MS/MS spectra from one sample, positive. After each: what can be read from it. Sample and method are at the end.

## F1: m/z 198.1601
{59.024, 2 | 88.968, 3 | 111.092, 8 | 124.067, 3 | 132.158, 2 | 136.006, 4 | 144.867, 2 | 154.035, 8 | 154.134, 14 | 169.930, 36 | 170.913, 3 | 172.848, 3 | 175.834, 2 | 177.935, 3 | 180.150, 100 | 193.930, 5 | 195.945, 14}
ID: Small ions: 111.092 C6H11N2+. Elutes at 4099 s.

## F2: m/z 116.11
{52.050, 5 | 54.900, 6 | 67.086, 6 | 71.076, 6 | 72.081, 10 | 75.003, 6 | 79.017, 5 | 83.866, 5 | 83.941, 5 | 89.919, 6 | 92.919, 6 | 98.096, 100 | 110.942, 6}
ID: Not annotated. Elutes at 4162 s.

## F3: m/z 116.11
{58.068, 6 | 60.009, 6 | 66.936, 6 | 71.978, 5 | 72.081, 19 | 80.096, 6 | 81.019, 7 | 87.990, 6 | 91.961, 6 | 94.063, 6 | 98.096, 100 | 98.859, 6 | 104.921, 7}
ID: Unknown. Elutes at 4196 s.

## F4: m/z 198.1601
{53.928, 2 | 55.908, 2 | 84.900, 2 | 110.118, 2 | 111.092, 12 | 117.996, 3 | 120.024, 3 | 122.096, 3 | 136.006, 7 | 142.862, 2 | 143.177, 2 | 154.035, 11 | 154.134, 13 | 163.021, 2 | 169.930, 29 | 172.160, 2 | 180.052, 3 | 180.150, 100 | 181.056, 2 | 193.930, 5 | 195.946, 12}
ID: Small ions: 111.092 C6H11N2+. Elutes at 4065 s.

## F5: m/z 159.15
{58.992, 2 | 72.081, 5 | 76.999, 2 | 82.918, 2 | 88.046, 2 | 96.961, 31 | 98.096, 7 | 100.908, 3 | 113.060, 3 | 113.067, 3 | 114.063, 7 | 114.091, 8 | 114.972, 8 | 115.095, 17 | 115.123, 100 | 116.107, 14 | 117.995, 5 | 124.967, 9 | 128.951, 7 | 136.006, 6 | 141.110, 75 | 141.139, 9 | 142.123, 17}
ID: Small ions: 141.139 C8H17N2+, 115.123 C6H15N2+, 98.096 C6H12N+, 72.081 C4H10N+. Elutes at 4215 s.

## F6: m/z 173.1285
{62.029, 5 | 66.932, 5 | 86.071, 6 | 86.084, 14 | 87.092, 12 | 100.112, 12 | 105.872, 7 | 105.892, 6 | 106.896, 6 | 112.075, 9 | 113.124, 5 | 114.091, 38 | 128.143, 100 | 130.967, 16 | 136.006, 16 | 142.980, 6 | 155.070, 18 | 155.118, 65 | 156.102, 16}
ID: Small ions: 100.112 C6H14N+, 87.092 C4H11N2+. Elutes at 4203 s.

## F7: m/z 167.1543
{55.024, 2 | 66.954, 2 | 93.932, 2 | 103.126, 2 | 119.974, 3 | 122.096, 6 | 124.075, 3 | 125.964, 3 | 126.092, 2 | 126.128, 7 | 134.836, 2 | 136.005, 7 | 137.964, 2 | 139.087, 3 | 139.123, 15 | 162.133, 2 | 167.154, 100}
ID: Small ions: 139.123 C8H15N2+, 126.128 C8H16N+, 122.096 C8H12N+. Elutes at 4156 s.

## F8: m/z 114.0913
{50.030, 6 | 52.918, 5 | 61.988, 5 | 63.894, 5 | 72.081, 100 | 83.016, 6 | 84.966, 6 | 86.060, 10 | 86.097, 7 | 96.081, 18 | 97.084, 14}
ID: Small ions: 96.081 C6H10N+, 86.097 C5H12N+, 86.060 C4H8NO+, 72.081 C4H10N+. Elutes at 4058 s.

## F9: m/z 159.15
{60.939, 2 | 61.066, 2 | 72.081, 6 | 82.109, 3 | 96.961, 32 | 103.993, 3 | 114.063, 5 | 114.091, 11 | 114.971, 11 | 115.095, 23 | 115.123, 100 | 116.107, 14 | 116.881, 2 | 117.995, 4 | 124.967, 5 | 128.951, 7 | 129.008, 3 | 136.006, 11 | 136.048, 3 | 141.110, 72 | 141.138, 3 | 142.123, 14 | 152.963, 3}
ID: Small ions: 115.123 C6H15N2+, 72.081 C4H10N+. Elutes at 4147 s.

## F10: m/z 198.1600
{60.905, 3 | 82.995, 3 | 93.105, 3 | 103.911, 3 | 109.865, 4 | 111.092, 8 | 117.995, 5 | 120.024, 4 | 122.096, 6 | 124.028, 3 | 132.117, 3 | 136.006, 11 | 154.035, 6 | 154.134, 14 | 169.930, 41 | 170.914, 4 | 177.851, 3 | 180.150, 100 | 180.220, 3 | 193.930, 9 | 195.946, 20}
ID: Small ions: 122.096 C8H12N+, 111.092 C6H11N2+. Elutes at 4185 s.

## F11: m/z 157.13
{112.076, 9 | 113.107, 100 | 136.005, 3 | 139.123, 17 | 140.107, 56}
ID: Unassigned. Elutes at 4050 s.

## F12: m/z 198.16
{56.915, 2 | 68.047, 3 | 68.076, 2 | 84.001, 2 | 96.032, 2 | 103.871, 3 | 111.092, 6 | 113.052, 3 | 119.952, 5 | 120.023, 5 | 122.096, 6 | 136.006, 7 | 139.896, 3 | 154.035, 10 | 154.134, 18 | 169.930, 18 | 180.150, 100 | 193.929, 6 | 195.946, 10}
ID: Small ions: 122.096 C8H12N+, 111.092 C6H11N2+. Elutes at 4031 s.

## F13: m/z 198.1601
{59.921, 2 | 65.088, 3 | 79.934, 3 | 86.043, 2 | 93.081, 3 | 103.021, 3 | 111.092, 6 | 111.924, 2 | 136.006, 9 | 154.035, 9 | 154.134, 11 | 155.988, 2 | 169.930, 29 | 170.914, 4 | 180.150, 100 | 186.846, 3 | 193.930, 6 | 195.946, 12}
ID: Small ions: 111.092 C6H11N2+. Elutes at 4141 s.

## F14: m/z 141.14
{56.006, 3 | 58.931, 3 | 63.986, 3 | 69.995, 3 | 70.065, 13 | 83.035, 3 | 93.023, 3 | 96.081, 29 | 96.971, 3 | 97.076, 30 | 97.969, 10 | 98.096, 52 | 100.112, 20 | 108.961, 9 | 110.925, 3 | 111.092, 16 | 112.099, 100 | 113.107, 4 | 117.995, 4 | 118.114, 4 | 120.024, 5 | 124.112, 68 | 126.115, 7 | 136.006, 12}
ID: Small ions: 124.112 C8H14N+, 111.092 C6H11N2+, 100.112 C6H14N+, 98.096 C6H12N+, 97.076 C5H9N2+, 96.081 C6H10N+, 70.065 C4H8N+. Elutes at 4040 s.

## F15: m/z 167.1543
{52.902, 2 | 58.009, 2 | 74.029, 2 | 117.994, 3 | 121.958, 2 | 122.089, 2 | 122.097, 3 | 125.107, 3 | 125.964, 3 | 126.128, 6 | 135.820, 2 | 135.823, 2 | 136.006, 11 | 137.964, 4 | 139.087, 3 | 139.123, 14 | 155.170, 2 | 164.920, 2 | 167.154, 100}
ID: Small ions: 139.123 C8H15N2+, 126.128 C8H16N+, 125.107 C7H13N2+, 122.097 C8H12N+. Elutes at 4190 s.

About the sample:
Source given for the study: environmental samples
Mass spectrometer: LTQ Orbitrap Velos Pro
Preparation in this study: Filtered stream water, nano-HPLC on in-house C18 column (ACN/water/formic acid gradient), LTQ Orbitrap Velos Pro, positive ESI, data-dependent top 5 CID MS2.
Sample: microcosm type: biotic; time: day 7; material: stream water; treatment: DBNPA biocide; health: hydraulic fracturing unimpacted; setting: West Elk stream
Title: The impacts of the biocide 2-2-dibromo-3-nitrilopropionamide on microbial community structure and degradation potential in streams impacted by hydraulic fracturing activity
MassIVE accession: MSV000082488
